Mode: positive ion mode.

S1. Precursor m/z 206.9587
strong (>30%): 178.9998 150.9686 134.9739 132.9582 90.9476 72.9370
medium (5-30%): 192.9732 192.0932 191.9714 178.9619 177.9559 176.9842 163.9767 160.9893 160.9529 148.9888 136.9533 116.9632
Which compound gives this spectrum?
Likely inorganic or metal-containing ion. RT = 1.0 min

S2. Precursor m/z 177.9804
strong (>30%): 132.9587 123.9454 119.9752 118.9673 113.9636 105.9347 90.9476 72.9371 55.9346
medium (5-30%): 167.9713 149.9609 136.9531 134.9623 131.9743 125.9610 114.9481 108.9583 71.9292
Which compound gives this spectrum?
Likely inorganic or metal-containing ion. RT = 1.1 min

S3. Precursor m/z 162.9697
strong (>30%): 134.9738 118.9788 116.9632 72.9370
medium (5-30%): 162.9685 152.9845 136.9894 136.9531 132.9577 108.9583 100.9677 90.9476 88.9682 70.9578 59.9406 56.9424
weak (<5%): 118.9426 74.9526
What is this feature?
Likely inorganic or metal-containing ion. RT = 1.0 min

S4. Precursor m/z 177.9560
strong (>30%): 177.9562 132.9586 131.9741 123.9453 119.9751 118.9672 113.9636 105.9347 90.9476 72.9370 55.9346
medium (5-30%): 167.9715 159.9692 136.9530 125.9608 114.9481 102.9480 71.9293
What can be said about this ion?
Likely inorganic or metal-containing ion. RT = 1.1 min

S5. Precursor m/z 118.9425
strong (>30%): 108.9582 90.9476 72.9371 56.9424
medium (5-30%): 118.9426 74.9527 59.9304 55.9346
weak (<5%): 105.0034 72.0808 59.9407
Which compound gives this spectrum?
Likely inorganic or metal-containing ion. RT = 1.1 min

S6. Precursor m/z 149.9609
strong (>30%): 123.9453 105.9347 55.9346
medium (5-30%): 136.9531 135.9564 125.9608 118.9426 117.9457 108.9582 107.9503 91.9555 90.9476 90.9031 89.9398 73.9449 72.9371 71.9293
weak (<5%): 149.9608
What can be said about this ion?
Likely inorganic or metal-containing ion. RT = 1.1 min

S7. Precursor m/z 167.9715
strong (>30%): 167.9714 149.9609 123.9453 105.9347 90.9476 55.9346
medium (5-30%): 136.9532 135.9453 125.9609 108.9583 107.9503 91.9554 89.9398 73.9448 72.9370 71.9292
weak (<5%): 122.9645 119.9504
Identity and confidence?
Likely inorganic or metal-containing ion. RT = 1.1 min

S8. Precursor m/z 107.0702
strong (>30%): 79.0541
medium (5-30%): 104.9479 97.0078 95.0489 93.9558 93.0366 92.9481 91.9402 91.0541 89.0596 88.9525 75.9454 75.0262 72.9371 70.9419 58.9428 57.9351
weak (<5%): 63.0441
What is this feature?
The ion is C4H11O3+. Much of the strong signal is not assigned to this ion. RT = 1.2 min

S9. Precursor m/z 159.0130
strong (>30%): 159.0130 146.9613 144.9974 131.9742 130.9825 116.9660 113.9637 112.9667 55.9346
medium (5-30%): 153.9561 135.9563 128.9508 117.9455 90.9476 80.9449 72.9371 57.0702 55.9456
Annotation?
Likely inorganic or metal-containing ion. RT = 1.1 min

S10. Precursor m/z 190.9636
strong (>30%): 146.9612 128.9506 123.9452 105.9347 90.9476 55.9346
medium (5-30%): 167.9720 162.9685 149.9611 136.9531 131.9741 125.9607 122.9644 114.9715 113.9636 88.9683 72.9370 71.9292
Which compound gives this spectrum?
Likely inorganic or metal-containing ion. RT = 1.0 min

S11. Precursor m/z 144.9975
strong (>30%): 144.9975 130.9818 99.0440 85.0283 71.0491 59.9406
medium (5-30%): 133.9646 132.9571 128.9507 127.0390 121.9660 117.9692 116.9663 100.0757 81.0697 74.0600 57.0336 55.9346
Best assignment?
Precursor loses C2H4 to 116.9663. Small ions: 57.0336 C3H5O+. RT = 1.2 min

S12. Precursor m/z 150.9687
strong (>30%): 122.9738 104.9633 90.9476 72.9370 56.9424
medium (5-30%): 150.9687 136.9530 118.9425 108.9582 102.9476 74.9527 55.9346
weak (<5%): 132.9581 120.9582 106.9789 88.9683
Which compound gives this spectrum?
Likely inorganic or metal-containing ion. RT = 1.1 min

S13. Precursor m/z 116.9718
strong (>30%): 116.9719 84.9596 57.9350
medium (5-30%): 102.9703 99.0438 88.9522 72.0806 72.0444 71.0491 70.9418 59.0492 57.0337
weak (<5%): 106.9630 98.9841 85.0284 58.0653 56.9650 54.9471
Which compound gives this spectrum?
Not annotated. RT = 1.1 min

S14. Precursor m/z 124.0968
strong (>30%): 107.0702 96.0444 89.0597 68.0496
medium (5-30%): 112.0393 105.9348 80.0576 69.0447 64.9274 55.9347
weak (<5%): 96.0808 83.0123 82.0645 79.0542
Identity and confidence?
Likely formula C4H10O3 ([M+NH4]+, ion C4H14NO3+). Likely class: Organooxygen compounds. RT = 1.1 min.
Structure candidates for C4H10O3 [M+NH4]+, most likely first: 42% Diethylene glycol, OCCOCCO; 58% something else
Peak assignments: m/z 89.0597 C4H9O2+; m/z 107.0702 C4H11O3+

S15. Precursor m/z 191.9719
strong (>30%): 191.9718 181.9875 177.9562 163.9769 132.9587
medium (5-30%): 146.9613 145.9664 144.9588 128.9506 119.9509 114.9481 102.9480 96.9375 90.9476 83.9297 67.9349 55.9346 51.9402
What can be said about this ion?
Likely inorganic or metal-containing ion. RT = 1.1 min

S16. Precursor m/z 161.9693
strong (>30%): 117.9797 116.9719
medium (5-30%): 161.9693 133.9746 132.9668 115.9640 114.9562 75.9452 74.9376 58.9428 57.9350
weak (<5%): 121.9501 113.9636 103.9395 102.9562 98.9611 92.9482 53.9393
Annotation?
Likely inorganic or metal-containing ion. RT = 1.0 min

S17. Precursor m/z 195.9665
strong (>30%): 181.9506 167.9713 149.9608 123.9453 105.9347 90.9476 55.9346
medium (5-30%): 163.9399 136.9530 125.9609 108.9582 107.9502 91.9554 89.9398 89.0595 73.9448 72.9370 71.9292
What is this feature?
Likely inorganic or metal-containing ion. RT = 1.3 min

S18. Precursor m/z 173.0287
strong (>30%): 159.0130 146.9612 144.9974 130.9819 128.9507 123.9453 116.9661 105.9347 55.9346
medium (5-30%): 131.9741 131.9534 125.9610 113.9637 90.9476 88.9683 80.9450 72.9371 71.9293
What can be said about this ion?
Likely inorganic or metal-containing ion. RT = 1.4 min

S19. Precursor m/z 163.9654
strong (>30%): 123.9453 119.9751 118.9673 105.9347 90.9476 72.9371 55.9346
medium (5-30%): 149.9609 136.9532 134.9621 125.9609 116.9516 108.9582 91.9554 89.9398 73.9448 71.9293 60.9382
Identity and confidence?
Likely inorganic or metal-containing ion. RT = 1.1 min

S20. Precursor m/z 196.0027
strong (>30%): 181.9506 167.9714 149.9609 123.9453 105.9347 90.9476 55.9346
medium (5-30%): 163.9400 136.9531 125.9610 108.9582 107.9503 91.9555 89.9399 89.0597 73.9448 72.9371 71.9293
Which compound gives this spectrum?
Likely inorganic or metal-containing ion. RT = 1.3 min

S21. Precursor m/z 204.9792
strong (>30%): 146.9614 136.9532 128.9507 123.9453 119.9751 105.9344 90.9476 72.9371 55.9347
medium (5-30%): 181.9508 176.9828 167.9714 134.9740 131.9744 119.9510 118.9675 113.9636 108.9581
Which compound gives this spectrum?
Likely inorganic or metal-containing ion. RT = 1.0 min

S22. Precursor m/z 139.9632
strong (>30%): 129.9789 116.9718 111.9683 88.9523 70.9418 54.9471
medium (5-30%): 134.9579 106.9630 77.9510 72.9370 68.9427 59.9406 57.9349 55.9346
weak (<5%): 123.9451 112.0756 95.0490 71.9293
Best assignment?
Likely inorganic or metal-containing ion. RT = 1.1 min

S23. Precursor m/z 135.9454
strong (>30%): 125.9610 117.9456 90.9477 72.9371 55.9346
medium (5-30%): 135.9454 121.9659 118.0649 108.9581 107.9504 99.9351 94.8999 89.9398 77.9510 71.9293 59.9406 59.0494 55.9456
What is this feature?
Likely inorganic or metal-containing ion. RT = 1.3 min

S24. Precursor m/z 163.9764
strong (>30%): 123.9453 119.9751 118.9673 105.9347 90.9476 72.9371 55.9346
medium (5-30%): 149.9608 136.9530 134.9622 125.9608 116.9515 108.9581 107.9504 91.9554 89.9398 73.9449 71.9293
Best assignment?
Likely inorganic or metal-containing ion. RT = 1.1 min

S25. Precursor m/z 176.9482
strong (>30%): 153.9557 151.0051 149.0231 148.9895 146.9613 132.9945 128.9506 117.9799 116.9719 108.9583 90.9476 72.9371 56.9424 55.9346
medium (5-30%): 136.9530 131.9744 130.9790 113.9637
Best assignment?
Likely inorganic or metal-containing ion. RT = 1.0 min

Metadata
Mass spectrometer: Q Exactive
Run type: blank
Dataset: BAAT knockout mouse metabolome
